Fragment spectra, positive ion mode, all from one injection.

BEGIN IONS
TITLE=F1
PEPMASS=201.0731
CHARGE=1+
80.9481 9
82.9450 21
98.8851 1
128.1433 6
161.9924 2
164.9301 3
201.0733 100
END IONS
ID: Reads as inorganic or metal-containing ion. This scan alone may not settle the call. Confidence 0.78. RT 5.6 min.

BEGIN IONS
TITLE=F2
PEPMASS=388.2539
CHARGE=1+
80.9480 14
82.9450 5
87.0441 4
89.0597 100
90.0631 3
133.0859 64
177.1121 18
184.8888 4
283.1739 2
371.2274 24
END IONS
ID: [M+NH4]+ of C16H34O9, probably Octaethylene glycol, OCCOCCOCCOCCOCCOCCOCCOCCO. Confidence 0.90. RT 5.6 min.
Ranked candidates for C16H34O9 [M+NH4]+: Octaethylene glycol, OCCOCCOCCOCCOCCOCCOCCOCCO, p=90% | none of these, p=10%
Fragment ions: 371.2274: C16H35O9+ (loss of NH3) | 177.1121: C8H17O4+ (*CCOCCOCCOCCO) | 133.0859: C6H13O3+ (*CCOCCOCCO) | 89.0597: C4H9O2+ (*CCOCCO) | 87.0441: C4H7O2+

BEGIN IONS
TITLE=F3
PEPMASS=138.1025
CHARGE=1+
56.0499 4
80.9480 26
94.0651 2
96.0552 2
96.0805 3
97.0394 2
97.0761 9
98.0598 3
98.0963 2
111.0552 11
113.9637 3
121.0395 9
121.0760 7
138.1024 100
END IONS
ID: Best ion formula, uncertain: C7H12N3+. RT 5.7 min.

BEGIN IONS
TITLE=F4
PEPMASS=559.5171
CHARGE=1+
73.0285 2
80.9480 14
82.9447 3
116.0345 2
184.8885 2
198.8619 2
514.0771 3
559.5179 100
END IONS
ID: The ion is C34H68N2NaO2+. Another ion of the same compound would help confirm this. RT 5.7 min.

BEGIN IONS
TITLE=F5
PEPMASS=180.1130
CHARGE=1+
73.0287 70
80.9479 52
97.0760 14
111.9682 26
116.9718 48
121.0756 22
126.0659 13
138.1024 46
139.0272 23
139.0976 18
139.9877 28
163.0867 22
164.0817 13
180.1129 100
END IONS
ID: Best ion formula, uncertain: C9H14N3O+. This scan alone may not settle the call. RT 5.7 min.

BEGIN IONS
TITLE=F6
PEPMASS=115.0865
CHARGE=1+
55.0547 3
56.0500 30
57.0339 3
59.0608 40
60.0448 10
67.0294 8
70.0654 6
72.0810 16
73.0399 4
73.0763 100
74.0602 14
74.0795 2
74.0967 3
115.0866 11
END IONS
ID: C5H11N2O+; most likely C5H10N2O as [M+H]+. No structure assigned. Confidence 0.90. RT 5.7 min.
Ranked candidates for C5H10N2O [M+H]+: N-(1-aminopropylidene)acetamide, CCC(N)=NC(C)=O, p=6% | N-ethanimidoyl-N-methylacetamide, CC(=N)N(C)C(C)=O, p=5% | none of these, p=89%
Fragment ions: 115.0866: C5H11N2O+ precursor | 74.0602: C3H8NO+ (loss of C2H3N) | 73.0763: C3H9N2+ (loss of C2H2O) | 73.0399: C2H5N2O+ (loss of C3H6) | 72.0810: C4H10N+ (loss of HNCO) | 70.0654: C4H8N+ (loss of CH3NO) | 67.0294: C3H3N2+ (loss of C2H8O) | 60.0448: C2H6NO+ (loss of C3H5N) | 59.0608: C2H7N2+ (loss of C3H4O) | 56.0500: C3H6N+ (loss of C2H5NO)

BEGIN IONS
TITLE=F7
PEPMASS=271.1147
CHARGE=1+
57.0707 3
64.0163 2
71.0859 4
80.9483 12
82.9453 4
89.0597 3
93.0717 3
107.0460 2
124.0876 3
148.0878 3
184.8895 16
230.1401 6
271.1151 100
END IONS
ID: Reads as inorganic or metal-containing ion. This scan alone may not settle the call. Confidence 0.78. RT 5.7 min.

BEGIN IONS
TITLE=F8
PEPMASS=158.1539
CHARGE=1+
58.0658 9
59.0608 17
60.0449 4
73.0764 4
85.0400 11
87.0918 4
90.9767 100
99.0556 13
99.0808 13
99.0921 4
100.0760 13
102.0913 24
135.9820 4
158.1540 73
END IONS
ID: Best ion formula, uncertain: C9H20NO+. RT 5.8 min.

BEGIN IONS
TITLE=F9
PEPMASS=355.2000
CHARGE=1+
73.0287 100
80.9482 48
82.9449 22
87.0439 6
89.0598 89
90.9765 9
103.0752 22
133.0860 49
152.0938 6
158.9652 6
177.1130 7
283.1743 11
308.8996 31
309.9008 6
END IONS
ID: Small ions: 133.0860 C6H13O3+, 89.0598 C4H9O2+, 87.0439 C4H7O2+, 73.0287 C3H5O2+. RT 5.8 min.

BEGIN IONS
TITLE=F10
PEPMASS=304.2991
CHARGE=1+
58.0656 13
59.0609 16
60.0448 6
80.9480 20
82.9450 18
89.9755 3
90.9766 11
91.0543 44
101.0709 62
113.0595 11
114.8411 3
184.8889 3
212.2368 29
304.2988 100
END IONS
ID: The ion is C21H38N+. This scan alone may not settle the call. RT 5.8 min.

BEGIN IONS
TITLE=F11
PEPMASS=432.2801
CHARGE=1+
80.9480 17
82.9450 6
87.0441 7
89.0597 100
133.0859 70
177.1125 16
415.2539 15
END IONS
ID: [M+NH4]+ of C18H38O10, probably Nonaethylene glycol, OCCOCCOCCOCCOCCOCCOCCOCCOCCO. Confidence 0.87. RT 5.8 min.
Ranked candidates for C18H38O10 [M+NH4]+: Nonaethylene glycol, OCCOCCOCCOCCOCCOCCOCCOCCOCCO, p=87% | none of these, p=13%
Fragment ions: 415.2539: C18H39O10+ (loss of NH3) | 177.1125: C8H17O4+ (*CCOCCOCCOCCO) | 133.0859: C6H13O3+ (*CCOCCOCCO) | 89.0597: C4H9O2+ (*CCOCCO) | 87.0441: C4H7O2+

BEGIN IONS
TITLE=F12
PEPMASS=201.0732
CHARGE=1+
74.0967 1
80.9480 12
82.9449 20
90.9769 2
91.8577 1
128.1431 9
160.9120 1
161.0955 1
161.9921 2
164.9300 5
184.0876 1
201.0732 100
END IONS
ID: Reads as inorganic or metal-containing ion. This scan alone may not settle the call. Confidence 0.78. RT 5.8 min.

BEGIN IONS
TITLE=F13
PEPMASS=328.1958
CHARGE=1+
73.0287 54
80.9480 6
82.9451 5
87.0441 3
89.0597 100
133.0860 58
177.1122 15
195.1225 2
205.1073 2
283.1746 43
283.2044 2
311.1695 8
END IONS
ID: [M+NH4]+ of C13H26O8, probably O=COCCOCCOCCOCCOCCOCCO. Confidence 0.75. RT 5.8 min.
Ranked candidates for C13H26O8 [M+NH4]+: O=COCCOCCOCCOCCOCCOCCO, p=75% | none of these, p=25%
Fragment ions: 311.1695: C13H27O8+ (loss of NH3) | 283.1746: C12H27O7+ (loss of CH3NO) | 177.1122: C8H17O4+ (*CCOCCOCCOCCO) | 133.0860: C6H13O3+ (*CCOCCOCCO) | 89.0597: C4H9O2+ (*CCOCCO) | 73.0287: C3H5O2+

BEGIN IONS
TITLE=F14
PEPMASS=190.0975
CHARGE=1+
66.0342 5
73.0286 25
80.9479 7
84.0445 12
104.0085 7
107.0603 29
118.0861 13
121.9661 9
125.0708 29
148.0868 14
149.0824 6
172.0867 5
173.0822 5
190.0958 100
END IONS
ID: Neutral losses: H2O to 172.0867, C2H2O to 148.0868. Small ions: 148.0868 C8H10N3+, 107.0603 C6H7N2+, 84.0445 C4H6NO+, 66.0342 C4H4N+. RT 5.9 min.

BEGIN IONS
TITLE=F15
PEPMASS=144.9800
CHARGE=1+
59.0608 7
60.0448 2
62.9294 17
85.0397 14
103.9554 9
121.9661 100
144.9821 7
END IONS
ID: Reads as inorganic or metal-containing ion. This scan alone may not settle the call. Confidence 0.76. RT 5.9 min.

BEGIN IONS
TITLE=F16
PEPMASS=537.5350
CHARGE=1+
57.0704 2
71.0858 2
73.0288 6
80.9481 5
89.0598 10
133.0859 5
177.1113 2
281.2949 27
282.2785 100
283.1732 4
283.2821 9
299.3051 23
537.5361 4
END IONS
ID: Tentatively N-[2-(hexadecanoylamino)ethyl]hexadecanamide, CCCCCCCCCCCCCCCC(=O)NCCNC(=O)CCCCCCCCCCCCCCC or a related isomer (C34H68N2O2, [M+H]+). Likely class: Fatty Acyls. Confidence 0.69. RT 5.9 min.
Ranked candidates for C34H68N2O2 [M+H]+: N-[2-(hexadecanoylamino)ethyl]hexadecanamide, CCCCCCCCCCCCCCCC(=O)NCCNC(=O)CCCCCCCCCCCCCCC, p=69% | 2-hexyl-N-[2-(2-hexyldecanoylamino)ethyl]decanamide, CCCCCCCCC(CCCCCC)C(=O)NCCNC(=O)C(CCCCCC)CCCCCCCC, p=5% | none of these, p=26%
Fragment ions: 537.5361: C34H69N2O2+ precursor | 299.3051: C18H39N2O+ | 282.2785: C18H36NO+ | 281.2949: C18H37N2+ | 73.0288: C3H5O2+

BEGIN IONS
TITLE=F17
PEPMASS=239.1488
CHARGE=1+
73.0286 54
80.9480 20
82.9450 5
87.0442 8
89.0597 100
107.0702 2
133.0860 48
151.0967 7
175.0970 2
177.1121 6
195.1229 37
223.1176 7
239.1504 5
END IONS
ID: [M+H]+ of C10H22O6, probably pentaethylene glycol, OCCOCCOCCOCCOCCO. Confidence 0.88. RT 5.9 min.
Ranked candidates for C10H22O6 [M+H]+: pentaethylene glycol, OCCOCCOCCOCCOCCO, p=88% | none of these, p=12%
Fragment ions: 239.1504: C10H23O6+ precursor | 223.1176: C9H19O6+ (loss of CH4) | 195.1229: C8H19O5+ (loss of C2H4O) | 177.1121: C8H17O4+ (*CCOCCOCCOCCO) | 151.0967: C6H15O4+ (*OCCOCCOCCO) | 133.0860: C6H13O3+ (*CCOCCOCCO) | 89.0597: C4H9O2+ (*CCOCCO) | 87.0442: C4H7O2+ | 73.0286: C3H5O2+

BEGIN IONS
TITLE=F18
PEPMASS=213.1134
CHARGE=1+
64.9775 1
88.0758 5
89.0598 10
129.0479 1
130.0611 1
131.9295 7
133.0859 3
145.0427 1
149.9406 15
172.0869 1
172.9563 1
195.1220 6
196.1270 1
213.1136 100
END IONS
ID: Reads as inorganic or metal-containing ion. This scan alone may not settle the call. Confidence 0.78. RT 5.9 min.

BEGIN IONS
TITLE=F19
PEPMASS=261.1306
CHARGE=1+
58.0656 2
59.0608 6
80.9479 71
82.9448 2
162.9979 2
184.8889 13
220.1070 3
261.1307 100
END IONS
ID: The ion is C10H22NaO6+. Another ion of the same compound would help confirm this. RT 5.9 min.

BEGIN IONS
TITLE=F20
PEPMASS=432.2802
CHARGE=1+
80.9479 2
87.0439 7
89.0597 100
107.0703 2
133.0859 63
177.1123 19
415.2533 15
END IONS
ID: [M+NH4]+ of C18H38O10, probably Nonaethylene glycol, OCCOCCOCCOCCOCCOCCOCCOCCOCCO. Confidence 0.87. RT 6.0 min.
Ranked candidates for C18H38O10 [M+NH4]+: Nonaethylene glycol, OCCOCCOCCOCCOCCOCCOCCOCCOCCO, p=87% | none of these, p=13%
Fragment ions: 415.2533: C18H39O10+ (loss of NH3) | 177.1123: C8H17O4+ (*CCOCCOCCOCCO) | 133.0859: C6H13O3+ (*CCOCCOCCO) | 89.0597: C4H9O2+ (*CCOCCO) | 87.0439: C4H7O2+

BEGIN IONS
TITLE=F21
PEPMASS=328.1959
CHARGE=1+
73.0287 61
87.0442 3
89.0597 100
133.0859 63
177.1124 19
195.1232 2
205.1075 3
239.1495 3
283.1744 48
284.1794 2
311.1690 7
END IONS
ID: [M+NH4]+ of C13H26O8, probably O=COCCOCCOCCOCCOCCOCCO. Confidence 0.75. RT 6.0 min.
Ranked candidates for C13H26O8 [M+NH4]+: O=COCCOCCOCCOCCOCCOCCO, p=75% | none of these, p=25%
Fragment ions: 311.1690: C13H27O8+ (loss of NH3) | 283.1744: C12H27O7+ (loss of CH3NO) | 177.1124: C8H17O4+ (*CCOCCOCCOCCO) | 133.0859: C6H13O3+ (*CCOCCOCCO) | 89.0597: C4H9O2+ (*CCOCCO) | 73.0287: C3H5O2+

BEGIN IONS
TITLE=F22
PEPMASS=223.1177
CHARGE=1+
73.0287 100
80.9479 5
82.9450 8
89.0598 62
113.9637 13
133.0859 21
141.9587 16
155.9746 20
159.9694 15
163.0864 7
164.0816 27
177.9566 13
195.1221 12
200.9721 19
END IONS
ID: Tentatively 2-[2-[2-(2-hydroxyethoxy)ethoxy]ethoxy]ethyl formate, O=COCCOCCOCCOCCO (C9H18O6, [M+H]+). Confidence 0.63. RT 6.1 min.
Ranked candidates for C9H18O6 [M+H]+: 2-[2-[2-(2-hydroxyethoxy)ethoxy]ethoxy]ethyl formate, O=COCCOCCOCCOCCO, p=63% | none of these, p=37%
Fragment ions: 195.1221: C8H19O5+ (loss of CO) | 133.0859: C6H13O3+ (loss of C3H6O3) | 89.0598: C4H9O2+ | 73.0287: C3H5O2+

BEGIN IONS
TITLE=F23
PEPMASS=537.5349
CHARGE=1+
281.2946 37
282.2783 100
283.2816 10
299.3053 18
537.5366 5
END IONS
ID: Tentatively N-[2-(hexadecanoylamino)ethyl]hexadecanamide, CCCCCCCCCCCCCCCC(=O)NCCNC(=O)CCCCCCCCCCCCCCC or a related isomer (C34H68N2O2, [M+H]+). Confidence 0.68. RT 6.1 min.
Ranked candidates for C34H68N2O2 [M+H]+: N-[2-(hexadecanoylamino)ethyl]hexadecanamide, CCCCCCCCCCCCCCCC(=O)NCCNC(=O)CCCCCCCCCCCCCCC, p=68% | none of these, p=32%
Fragment ions: 537.5366: C34H69N2O2+ precursor | 299.3053: C18H39N2O+ | 282.2783: C18H36NO+ | 281.2946: C18H37N2+

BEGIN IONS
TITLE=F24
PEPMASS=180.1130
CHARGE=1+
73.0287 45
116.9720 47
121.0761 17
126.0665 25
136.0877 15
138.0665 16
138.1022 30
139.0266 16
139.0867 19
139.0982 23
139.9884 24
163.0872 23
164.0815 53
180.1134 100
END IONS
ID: Best ion formula, uncertain: C9H14N3O+. Confidence 0.81. RT 6.1 min.
Fragment ions: 180.1134: C9H14N3O+ precursor | 164.0815: C8H10N3O+ (loss of CH4) | 163.0872: C9H11N2O+ (loss of NH3) | 139.0867: C7H11N2O+ (loss of C2H3N) | 138.1022: C7H12N3+ (loss of C2H2O) | 138.0665: C6H8N3O+ (loss of C3H6) | 136.0877: C7H10N3+ (loss of C2H4O) | 126.0665: C5H8N3O+ (loss of C4H6) | 121.0761: C7H9N2+ (loss of C2H5NO)

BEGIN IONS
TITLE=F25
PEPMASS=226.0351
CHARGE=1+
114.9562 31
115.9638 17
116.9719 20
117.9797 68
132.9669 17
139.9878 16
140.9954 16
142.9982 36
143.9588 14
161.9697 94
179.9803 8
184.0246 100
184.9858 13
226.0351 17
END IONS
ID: Reads as inorganic or metal-containing ion. This scan alone may not settle the call. Confidence 0.78. RT 6.1 min.

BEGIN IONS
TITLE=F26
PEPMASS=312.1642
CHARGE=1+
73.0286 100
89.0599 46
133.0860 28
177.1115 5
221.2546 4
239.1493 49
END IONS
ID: C12H26NO8+; most likely C12H22O8 as [M+NH4]+. No structure assigned. Confidence 0.74. RT 6.1 min.
Ranked candidates for C12H22O8 [M+NH4]+: O=COCCOCCOCCOCCOCCOC=O (in silico), p=18% | none of these, p=82%
Fragment ions: 239.1493: C10H23O6+ (loss of C2H3NO2) | 177.1115: C8H17O4+ | 133.0860: C6H13O3+ | 89.0599: C4H9O2+ | 73.0286: C3H5O2+

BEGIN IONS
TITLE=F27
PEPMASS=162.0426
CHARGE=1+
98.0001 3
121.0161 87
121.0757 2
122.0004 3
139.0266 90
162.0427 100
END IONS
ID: The ion is C6H9KN3+. Another ion of the same compound would help confirm this. RT 6.1 min.

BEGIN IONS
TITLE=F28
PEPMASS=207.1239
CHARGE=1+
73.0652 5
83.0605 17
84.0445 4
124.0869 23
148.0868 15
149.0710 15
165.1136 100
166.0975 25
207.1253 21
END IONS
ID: C10H15N4O+; most likely C10H14N4O as [M+H]+. No structure assigned. Confidence 0.73. RT 6.2 min.
Fragment ions: 207.1253: C10H15N4O+ precursor | 166.0975: C8H12N3O+ (loss of C2H3N) | 165.1136: C8H13N4+ (loss of C2H2O) | 149.0710: C8H9N2O+ (loss of C2H6N2) | 148.0868: C8H10N3+ (loss of C2H5NO) | 124.0869: C6H10N3+ (loss of C4H5NO) | 84.0445: C4H6NO+ | 83.0605: C4H7N2+ | 73.0652: C4H9O+

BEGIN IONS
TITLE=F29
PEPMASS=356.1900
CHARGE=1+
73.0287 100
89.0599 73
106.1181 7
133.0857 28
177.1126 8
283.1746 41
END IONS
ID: C14H30NO9+; most likely C14H26O9 as [M+NH4]+. No structure assigned. Confidence 0.73. RT 6.2 min.
Ranked candidates for C14H26O9 [M+NH4]+: O=C(O)CCOCCOCCOCCOCCOCCC(=O)O, p=34% | O=COCCOCCOCCOCCOCCOCCOC=O (in silico), p=6% | none of these, p=60%
Fragment ions: 283.1746: C12H27O7+ (loss of C2H3NO2) | 177.1126: C8H17O4+ | 133.0857: C6H13O3+ | 89.0599: C4H9O2+ | 73.0287: C3H5O2+

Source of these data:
Mass spectrometer: Q Exactive
Study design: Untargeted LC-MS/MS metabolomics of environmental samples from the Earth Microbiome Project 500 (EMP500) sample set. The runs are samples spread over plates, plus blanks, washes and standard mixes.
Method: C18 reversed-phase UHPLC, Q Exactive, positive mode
Run type: blank
Dataset: EMP 500 Metabolomics
Repository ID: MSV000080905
